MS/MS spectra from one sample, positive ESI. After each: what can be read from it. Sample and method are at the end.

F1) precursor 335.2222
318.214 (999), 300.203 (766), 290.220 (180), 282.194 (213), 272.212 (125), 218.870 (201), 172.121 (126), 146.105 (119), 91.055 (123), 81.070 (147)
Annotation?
The ion is C20H31O4+. This scan alone may not settle the call. Some main peaks are unassigned, so the spectrum may be mixed. tR 570 s. Energy setting: 32.

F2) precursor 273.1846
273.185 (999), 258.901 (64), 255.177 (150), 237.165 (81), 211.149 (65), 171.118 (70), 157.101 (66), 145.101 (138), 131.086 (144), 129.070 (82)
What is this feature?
Fragment formulas: 145.101 C11H13+, 131.086 C10H11+, 129.070 C10H9+. The ion is C18H25O2+. tR 566 s. Energy setting: 32.

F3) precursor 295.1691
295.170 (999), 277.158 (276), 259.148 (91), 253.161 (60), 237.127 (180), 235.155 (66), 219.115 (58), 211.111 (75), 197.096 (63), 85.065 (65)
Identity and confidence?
Main product ions: 277.158 C20H21O+, 259.148 C20H19+, 237.127 C17H17O+, 211.111 C15H15O+. Best ion formula, uncertain: C20H23O2+. tR 568 s. Energy setting: 32.

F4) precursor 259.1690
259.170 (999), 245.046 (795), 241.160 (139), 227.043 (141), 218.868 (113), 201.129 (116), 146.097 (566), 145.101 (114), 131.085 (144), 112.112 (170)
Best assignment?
The ion is C17H23O2+. This scan alone may not settle the call. Some main peaks are unassigned, so the spectrum may be mixed. The spectrum may be mixed. tR 568 s. Energy setting: 32.

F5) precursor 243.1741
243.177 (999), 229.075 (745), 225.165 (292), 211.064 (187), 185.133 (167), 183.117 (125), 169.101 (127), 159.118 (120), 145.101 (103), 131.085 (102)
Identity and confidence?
Fragments with one fitting formula: 169.101 C13H13+, 145.101 C11H13+, 131.085 C10H11+. tR 567 s. Energy setting: 32.

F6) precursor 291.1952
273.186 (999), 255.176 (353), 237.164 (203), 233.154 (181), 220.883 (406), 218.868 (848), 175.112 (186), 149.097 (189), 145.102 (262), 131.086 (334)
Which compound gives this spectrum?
Mass differences fit H2O to 273.186, 3 H2O to 237.164. Fragments with one fitting formula: 149.097 C10H13O+, 145.102 C11H13+. tR 568 s. Energy setting: 32.

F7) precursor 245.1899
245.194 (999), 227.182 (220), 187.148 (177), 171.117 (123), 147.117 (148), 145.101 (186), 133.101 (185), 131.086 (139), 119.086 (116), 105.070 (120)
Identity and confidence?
Fragments with one fitting formula: 147.117 C11H15+, 145.101 C11H13+, 133.101 C10H13+. tR 576 s. Energy setting: 32.

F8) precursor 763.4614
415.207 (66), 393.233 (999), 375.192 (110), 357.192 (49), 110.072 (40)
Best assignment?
Best ion formula, uncertain: C40H68NaO12+. This scan alone may not settle the call. Some main peaks are unassigned, so the spectrum may be mixed. tR 577 s. Energy setting: 32.

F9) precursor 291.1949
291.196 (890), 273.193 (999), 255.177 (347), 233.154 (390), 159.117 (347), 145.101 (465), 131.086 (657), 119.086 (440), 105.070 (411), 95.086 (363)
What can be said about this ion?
Fragment formulas: 145.101 C11H13+, 131.086 C10H11+, 119.086 C9H11+. Best ion formula, uncertain: C18H27O3+. The spectrum may be mixed. tR 573 s. Energy setting: 32.

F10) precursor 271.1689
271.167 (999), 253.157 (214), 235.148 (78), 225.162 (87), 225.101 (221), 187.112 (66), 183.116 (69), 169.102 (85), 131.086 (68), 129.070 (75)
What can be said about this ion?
Mass differences fit H2O to 253.157, 2 H2O to 235.148. Fragments with one fitting formula: 129.070 C10H9+. tR 567 s. Energy setting: 32.

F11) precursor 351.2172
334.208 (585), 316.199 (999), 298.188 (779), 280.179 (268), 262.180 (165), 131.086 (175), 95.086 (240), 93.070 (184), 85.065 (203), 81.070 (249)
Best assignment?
The ion is C20H31O5+. This scan alone may not settle the call. Some main peaks are unassigned, so the spectrum may be mixed. tR 569 s. Energy setting: 32.

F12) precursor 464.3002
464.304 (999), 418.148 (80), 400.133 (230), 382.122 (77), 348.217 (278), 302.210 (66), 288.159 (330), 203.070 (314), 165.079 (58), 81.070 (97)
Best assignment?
Likely formula C26H41NO6 ([M+H]+, ion C26H42NO6+). This scan alone may not settle the call. tR 571 s. Energy setting: 32.

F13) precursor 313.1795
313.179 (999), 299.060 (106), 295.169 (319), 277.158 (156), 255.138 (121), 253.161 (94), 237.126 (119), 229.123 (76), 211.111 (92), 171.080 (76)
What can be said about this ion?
Mass differences fit H2O to 295.169, 2 H2O to 277.158. tR 578 s. Energy setting: 32.

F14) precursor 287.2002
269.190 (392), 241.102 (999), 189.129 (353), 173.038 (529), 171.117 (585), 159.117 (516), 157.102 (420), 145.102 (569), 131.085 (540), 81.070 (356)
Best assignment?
Mass differences fit H2O to 269.190. Fragments with one fitting formula: 171.117 C13H15+, 145.102 C11H13+, 131.085 C10H11+. tR 575 s. Energy setting: 32.

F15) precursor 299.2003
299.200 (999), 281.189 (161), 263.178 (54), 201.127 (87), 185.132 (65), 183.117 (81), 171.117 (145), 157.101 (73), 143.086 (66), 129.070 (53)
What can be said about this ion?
Main product ions: 201.127 C14H17O+, 183.117 C14H15+, 171.117 C13H15+, 157.101 C12H13+. The ion is C20H27O2+. tR 569 s. Energy setting: 32.
Chance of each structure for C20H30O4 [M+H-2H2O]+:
  Prostaglandin J2, CCCCCC(O)C=CC1C(=O)C=CC1CC=CCCCC(=O)O, p=0.12
  something else, p=0.88

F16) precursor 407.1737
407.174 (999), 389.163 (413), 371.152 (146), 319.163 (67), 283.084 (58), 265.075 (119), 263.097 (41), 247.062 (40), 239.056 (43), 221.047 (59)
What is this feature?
Mass differences fit H2O to 389.163, 2 H2O to 371.152. tR 567 s. Energy setting: 32.

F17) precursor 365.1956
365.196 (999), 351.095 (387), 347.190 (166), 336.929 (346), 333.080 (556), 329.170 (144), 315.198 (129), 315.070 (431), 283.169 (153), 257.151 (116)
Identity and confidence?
Best ion formula, uncertain: C20H29O6+. tR 569 s. Energy setting: 32.

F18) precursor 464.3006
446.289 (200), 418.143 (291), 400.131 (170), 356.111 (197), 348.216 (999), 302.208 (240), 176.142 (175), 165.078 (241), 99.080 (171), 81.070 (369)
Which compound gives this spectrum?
The ion is C26H42NO6+. This scan alone may not settle the call. tR 566 s. Energy setting: 32.

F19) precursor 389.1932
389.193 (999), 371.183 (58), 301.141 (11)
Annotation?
Peaks explained: 371.183 C20H28NaO5+, 301.141 C16H22NaO4+. Likely formula C20H30O6 ([M+Na]+, ion C20H30NaO6+). tR 569 s. Energy setting: 32.

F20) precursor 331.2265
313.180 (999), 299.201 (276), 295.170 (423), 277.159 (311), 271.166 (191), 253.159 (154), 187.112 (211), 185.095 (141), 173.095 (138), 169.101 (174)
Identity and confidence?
The ion is C21H31O3+. Another ion of the same compound would help confirm this. The spectrum may be mixed. tR 577 s. Energy setting: 32.

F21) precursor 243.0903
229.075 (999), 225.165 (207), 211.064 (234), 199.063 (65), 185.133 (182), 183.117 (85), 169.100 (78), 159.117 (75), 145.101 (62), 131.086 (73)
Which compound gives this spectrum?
Reads as metal adduct ion. This scan alone may not settle the call. The spectrum may be mixed. tR 568 s. Energy setting: 32.

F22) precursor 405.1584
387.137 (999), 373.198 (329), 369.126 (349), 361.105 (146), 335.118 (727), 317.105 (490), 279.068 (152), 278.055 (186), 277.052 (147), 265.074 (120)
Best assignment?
Reads as iron adduct ion (FeC14H36NO6Cl+). The spectrum may be mixed. tR 567 s. Energy setting: 32.

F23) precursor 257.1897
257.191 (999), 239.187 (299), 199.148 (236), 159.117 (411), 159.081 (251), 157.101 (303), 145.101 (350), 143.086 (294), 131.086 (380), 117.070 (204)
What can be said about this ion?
Peaks explained: 159.117 C12H15+, 159.081 C11H11O+, 157.101 C12H13+, 145.101 C11H13+, 143.086 C11H11+, 131.086 C10H11+. Best ion formula, uncertain: C18H25O+. tR 577 s. Energy setting: 32.

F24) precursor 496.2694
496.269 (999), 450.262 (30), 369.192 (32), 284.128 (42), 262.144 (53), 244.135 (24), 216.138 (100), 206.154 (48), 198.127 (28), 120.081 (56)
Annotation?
Assigned ions: 262.144 C15H20NO3+, 216.138 C14H18NO+, 120.081 C8H10N+. Best ion formula, uncertain: C29H38NO6+. tR 569 s. Energy setting: 32.

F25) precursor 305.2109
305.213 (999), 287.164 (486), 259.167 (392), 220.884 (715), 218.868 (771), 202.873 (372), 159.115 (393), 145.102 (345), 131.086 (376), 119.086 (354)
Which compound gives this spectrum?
The ion is C19H29O3+. This scan alone may not settle the call. tR 568 s. Energy setting: 32.

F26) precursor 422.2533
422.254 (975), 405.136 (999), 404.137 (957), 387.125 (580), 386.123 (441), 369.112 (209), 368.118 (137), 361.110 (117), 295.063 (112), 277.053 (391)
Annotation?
Best ion formula, uncertain: C23H36NO6+. This scan alone may not settle the call. Some main peaks are unassigned, so the spectrum may be mixed. tR 569 s. Energy setting: 32.

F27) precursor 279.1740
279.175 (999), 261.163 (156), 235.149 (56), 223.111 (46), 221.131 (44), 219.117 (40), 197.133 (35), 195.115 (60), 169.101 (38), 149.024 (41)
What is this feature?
Fragment formulas: 261.163 C20H21+, 235.149 C18H19+, 223.111 C16H15O+. Tentatively the lipid FA 20:8 (C20H24O2, [M+H-H2O]+). tR 575 s. Energy setting: 32.

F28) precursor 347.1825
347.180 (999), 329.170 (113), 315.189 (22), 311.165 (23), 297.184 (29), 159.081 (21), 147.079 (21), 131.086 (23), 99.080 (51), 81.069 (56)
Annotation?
Fragments with one fitting formula: 131.086 C10H11+, 81.069 C6H9+. tR 569 s. Energy setting: 32.

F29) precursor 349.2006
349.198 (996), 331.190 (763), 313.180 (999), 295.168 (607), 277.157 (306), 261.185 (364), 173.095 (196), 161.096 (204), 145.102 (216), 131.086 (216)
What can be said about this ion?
Mass differences fit H2O to 331.190, 2 H2O to 313.180, 3 H2O to 295.168. Fragments with one fitting formula: 131.086 C10H11+. tR 570 s. Energy setting: 32.

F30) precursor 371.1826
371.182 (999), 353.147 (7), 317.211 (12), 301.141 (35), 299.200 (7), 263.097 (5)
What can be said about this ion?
Best ion formula, uncertain: C20H28NaO5+. tR 570 s. Energy setting: 32.

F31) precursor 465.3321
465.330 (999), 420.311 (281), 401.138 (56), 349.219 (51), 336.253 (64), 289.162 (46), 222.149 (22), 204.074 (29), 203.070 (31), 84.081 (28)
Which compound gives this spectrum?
Tentative formulas, best first: C26H45N2O5+ (score 0.65, explains 63%). Assuming C26H45N2O5+: fragment formulas: 420.311 C25H42NO4+, 336.253 C20H34NO3+, 222.149 C13H20NO2+, 203.070 C12H11O3+, 84.081 C5H10N+. Mass differences fit CH3NO to 420.311. tR 571 s. Energy setting: 32.

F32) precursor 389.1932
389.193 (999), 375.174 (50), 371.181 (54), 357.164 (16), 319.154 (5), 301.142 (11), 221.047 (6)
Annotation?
Best ion formula, uncertain: C20H30NaO6+. This scan alone may not settle the call. tR 573 s. Energy setting: 32.

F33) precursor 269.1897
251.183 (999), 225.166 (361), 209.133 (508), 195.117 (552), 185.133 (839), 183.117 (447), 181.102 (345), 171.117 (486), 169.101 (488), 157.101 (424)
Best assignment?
Fragments with one fitting formula: 171.117 C13H15+, 169.101 C13H13+, 157.101 C12H13+. tR 567 s. Energy setting: 32.

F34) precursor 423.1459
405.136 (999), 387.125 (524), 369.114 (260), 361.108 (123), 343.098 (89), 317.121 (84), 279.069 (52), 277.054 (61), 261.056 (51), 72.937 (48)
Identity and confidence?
Tentative formulas, best first: C20H24N4NaO3S+ (score 0.11, explains 90%). Mass differences fit H2O to 405.136, 2 H2O to 387.125, 3 H2O to 369.114. tR 574 s. Energy setting: 32.

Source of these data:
Species: Homo sapiens
Mass spectrometer: Thermo Q Exactive HF-X Orbitrap
Clinical group: normal semen quality
Birth outcome: Not-live birth
Material: seminal plasma
Sample metadata: chromatography: Reversed phase; Acquity UPLC HSS T3 C18 (100 x 2.1mm, 1.8um); seminal quality: NSQ
Dataset: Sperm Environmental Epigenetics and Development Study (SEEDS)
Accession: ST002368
